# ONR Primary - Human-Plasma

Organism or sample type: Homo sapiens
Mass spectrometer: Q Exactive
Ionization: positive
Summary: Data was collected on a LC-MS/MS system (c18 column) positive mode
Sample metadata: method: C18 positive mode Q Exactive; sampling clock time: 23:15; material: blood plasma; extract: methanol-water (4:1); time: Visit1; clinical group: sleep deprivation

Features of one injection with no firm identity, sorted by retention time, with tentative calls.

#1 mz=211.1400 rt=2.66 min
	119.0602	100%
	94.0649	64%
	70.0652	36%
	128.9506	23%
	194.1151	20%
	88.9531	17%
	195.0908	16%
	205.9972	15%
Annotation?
Small ions: 70.0652 C4H8N+. Commonly read as 70.0652 (proline immonium), though other structures fit. No confident formula. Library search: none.

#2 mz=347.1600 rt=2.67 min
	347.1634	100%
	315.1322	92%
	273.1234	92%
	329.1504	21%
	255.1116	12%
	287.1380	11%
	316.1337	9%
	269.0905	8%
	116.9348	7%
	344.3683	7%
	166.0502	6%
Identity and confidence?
Neutral losses: H2O to 329.1504, C2H4O2 to 287.1380. No confident formula. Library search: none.

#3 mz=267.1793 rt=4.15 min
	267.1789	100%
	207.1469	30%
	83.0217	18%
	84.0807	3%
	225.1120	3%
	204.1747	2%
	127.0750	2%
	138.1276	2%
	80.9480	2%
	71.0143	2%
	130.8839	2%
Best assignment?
Small ions: 138.1276 C9H16N+, 84.0807 C5H10N+. No confident formula. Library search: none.

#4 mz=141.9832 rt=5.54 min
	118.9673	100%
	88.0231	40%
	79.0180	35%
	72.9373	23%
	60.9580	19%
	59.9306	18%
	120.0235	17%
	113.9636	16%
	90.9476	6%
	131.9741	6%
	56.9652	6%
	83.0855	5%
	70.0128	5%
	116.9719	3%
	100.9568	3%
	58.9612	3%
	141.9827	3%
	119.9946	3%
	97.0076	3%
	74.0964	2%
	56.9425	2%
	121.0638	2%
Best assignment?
Small ions: 79.0180 C5H3O+. No confident formula. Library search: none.

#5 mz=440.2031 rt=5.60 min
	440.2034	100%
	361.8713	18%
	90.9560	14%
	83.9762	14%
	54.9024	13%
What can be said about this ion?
Ion formula probably C23H31NNaO6+. Another ion of the same compound would help confirm this.

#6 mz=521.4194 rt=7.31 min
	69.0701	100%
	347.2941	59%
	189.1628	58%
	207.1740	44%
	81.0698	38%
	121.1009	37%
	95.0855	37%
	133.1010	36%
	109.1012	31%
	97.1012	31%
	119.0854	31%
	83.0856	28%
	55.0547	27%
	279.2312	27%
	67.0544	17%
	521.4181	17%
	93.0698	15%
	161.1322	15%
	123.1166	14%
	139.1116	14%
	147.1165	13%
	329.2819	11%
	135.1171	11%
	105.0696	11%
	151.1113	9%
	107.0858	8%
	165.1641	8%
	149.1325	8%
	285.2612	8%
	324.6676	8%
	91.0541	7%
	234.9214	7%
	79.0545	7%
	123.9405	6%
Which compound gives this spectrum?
C32H57O5+; most likely C32H56O5 as [M+H]+. No structure assigned. (p = 0.70).
Fragment ions: 55.0547: C4H7+; 67.0544: C5H7+; 69.0701: C5H9+; 79.0545: C6H7+; 81.0698: C6H9+; 83.0856: C6H11+; 91.0541: C7H7+; 93.0698: C7H9+; 95.0855: C7H11+; 97.1012: C7H13+; 105.0696: C8H9+; 107.0858: C8H11+; 109.1012: C8H13+; 119.0854: C9H11+; 121.1009: C9H13+; 123.1166: C9H15+; 133.1010: C10H13+; 135.1171: C10H15+; 139.1116: C9H15O+; 147.1165: C11H15+; 149.1325: C11H17+; 151.1113: C10H15O+; 161.1322: C12H17+; 165.1641: C12H21+; 189.1628: C14H21+; 207.1740: C14H23O+; 279.2312: C18H31O2+; 347.2941: C23H39O2+ (C9H18O3 lost); 521.4181: C32H57O5+ precursor

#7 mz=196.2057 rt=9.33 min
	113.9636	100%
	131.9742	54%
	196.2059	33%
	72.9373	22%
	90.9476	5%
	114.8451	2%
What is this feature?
Likely inorganic or metal-containing ion. (p = 0.80)
